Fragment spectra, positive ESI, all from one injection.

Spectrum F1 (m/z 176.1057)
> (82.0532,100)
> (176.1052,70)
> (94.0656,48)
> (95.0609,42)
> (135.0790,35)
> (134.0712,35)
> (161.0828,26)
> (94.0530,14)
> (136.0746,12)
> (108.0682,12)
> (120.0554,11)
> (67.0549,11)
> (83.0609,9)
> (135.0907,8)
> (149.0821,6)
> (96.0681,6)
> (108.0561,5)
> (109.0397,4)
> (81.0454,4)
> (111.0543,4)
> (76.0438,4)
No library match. No confident formula. Small ions: 161.0828 C8H9N4+, 134.0712 C7H8N3+, 94.0656 C6H8N+, 67.0549 C5H7+. tR 14.2 min.

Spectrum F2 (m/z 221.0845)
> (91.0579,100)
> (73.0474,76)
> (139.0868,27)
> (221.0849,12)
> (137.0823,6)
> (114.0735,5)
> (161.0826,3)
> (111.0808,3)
Reads as metal adduct ion. (p = 0.97). tR 14.3 min.

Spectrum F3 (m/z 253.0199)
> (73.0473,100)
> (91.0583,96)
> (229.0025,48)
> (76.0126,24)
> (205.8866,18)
Probably not a sample metabolite as such: iron adduct ion, FeC7H17O4S+. This scan alone may not settle the call. (p = 0.90). tR 14.3 min.

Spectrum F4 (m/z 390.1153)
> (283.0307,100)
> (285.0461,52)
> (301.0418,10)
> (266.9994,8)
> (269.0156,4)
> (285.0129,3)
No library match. Formula candidates: C15H24N3O5S2+ (62% of fragment height). tR 14.4 min.

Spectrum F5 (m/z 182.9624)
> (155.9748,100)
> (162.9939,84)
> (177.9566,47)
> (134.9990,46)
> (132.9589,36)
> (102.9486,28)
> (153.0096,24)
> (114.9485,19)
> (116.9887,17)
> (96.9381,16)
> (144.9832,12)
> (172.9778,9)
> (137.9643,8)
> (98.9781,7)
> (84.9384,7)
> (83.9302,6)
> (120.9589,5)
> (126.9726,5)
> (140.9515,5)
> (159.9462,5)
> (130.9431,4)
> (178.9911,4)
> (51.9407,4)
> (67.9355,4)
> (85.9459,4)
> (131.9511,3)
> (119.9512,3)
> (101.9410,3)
Reads as inorganic or metal-containing ion. (p = 0.80). tR 14.4 min.

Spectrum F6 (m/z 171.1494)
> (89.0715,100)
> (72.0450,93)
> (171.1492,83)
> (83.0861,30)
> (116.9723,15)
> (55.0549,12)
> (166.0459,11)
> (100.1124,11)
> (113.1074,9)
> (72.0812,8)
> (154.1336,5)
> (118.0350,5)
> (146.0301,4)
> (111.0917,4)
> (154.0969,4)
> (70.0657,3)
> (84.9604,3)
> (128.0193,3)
Likely formula C9H18N2O ([M+H]+, ion C9H19N2O+). (p = 0.88). tR 14.4 min.
Structure candidates for C9H18N2O [M+H]+, most likely first: 3-Cyclohexyl-1,1-dimethylurea, CN(C)C(=O)NC1CCCCC1 14% | something else 86%
Assigned peaks: 171.1492: C9H19N2O+ precursor | 113.1074: C6H13N2+ (loss of C3H6O) | 111.0917: C6H11N2+ (loss of C3H8O) | 100.1124: C6H14N+ (loss of C3H5NO) | 89.0715: C3H9N2O+ (loss of C6H10) | 83.0861: C6H11+ (loss of C3H8N2O) | 72.0812: C4H10N+ (loss of C5H9NO) | 72.0450: C3H6NO+ (loss of C6H13N) | 55.0549: C4H7+

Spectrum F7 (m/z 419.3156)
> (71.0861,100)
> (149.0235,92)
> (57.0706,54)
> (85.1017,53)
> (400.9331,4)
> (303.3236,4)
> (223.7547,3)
Likely formula C26H42O4 ([M+H]+, ion C26H43O4+). (p = 0.98). tR 14.5 min.
Structure candidates for C26H42O4 [M+H]+, most likely first: Diisononyl phthalate, CC(C)CCCCCCOC(=O)c1ccccc1C(=O)OCCCCCCC(C)C 30% | Bis(3,5,5-trimethylhexyl) phthalate, CC(CCOC(=O)c1ccccc1C(=O)OCCC(C)CC(C)(C)C)CC(C)(C)C 5% | bis(2,4-dimethylheptyl) benzene-1,2-dicarboxylate, CCCC(C)CC(C)COC(=O)c1ccccc1C(=O)OCC(C)CC(C)CCC 3% | something else 62%
Assigned peaks: 149.0235: C8H5O3+ | 85.1017: C6H13+ | 71.0861: C5H11+ | 57.0706: C4H9+

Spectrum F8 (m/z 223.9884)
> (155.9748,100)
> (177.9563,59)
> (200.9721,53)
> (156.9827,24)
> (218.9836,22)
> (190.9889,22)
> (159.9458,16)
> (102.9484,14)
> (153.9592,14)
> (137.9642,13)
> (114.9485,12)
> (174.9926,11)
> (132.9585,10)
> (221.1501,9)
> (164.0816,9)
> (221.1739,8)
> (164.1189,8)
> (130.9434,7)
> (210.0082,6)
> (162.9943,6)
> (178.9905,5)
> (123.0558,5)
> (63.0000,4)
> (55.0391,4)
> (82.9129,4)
Reads as inorganic or metal-containing ion. (p = 0.80). tR 14.5 min.

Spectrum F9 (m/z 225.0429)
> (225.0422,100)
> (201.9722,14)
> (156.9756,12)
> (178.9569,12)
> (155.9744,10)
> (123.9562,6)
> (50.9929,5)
Reads as inorganic or metal-containing ion. (p = 0.80). tR 14.5 min.

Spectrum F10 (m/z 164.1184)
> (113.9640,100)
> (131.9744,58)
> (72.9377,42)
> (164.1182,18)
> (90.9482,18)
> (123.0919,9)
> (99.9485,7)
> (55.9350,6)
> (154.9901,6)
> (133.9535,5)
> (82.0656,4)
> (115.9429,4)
The ion is C9H14N3+. This scan alone may not settle the call. Much of the strong signal is not assigned to this ion. tR 14.6 min.

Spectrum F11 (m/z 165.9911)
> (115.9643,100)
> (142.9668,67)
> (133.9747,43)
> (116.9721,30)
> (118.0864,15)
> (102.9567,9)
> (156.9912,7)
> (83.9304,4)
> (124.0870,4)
Reads as inorganic or metal-containing ion. (p = 0.80). tR 14.6 min.

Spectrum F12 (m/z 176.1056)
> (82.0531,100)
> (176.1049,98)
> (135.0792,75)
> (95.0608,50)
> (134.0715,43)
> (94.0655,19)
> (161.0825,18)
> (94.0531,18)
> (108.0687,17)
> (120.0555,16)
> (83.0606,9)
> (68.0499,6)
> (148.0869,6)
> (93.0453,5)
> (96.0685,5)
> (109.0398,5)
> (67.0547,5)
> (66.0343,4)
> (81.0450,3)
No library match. No confident formula. Small ions: 161.0825 C8H9N4+, 148.0869 C8H10N3+, 134.0715 C7H8N3+, 94.0655 C6H8N+, 68.0499 C4H6N+. tR 14.6 min.

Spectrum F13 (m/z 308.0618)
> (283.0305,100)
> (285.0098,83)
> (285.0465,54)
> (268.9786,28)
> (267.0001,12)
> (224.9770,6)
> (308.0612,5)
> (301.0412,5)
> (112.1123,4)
Reads as metal adduct ion. (p = 0.62). tR 14.6 min.

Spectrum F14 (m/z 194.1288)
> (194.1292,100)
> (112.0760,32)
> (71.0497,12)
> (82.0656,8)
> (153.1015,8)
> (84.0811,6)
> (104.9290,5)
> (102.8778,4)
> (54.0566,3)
Likely formula C10H15N3O ([M+H]+, ion C10H16N3O+). (p = 0.70). tR 14.6 min.
Assigned peaks: 194.1292: C10H16N3O+ precursor | 112.0760: C6H10NO+ (loss of C4H6N2) | 84.0811: C5H10N+ | 82.0656: C5H8N+ | 71.0497: C4H7O+

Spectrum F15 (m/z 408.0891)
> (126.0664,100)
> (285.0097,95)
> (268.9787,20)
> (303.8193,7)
Reads as siloxane background ion. (p = 0.95). tR 14.7 min.

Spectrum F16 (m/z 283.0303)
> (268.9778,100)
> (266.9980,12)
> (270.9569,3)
Reads as inorganic or metal-containing ion. (p = 0.80). tR 14.7 min.

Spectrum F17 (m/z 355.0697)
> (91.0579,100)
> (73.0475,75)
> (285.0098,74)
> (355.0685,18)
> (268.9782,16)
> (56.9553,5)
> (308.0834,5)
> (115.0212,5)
Reads as siloxane background ion. (p = 0.95). tR 14.8 min.

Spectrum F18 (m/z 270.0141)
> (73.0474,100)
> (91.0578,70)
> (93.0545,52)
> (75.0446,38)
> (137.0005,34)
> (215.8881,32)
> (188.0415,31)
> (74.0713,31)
Reads as siloxane background ion. This scan alone may not settle the call. (p = 0.93). tR 14.8 min.

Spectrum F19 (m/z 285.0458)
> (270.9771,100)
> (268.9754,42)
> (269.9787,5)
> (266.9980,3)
Reads as inorganic or metal-containing ion. (p = 0.80). tR 14.8 min.

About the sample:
Source given for the study: environmental samples
Instrument: Q Exactive HF
Preparation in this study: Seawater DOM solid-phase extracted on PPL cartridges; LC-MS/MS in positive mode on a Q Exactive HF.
Run details: extract: PPL solid-phase extraction; method: LC-MS/MS positive mode, Q Exactive HF; setting: incubation experiment E2; material: seawater dissolved organic matter
Dataset: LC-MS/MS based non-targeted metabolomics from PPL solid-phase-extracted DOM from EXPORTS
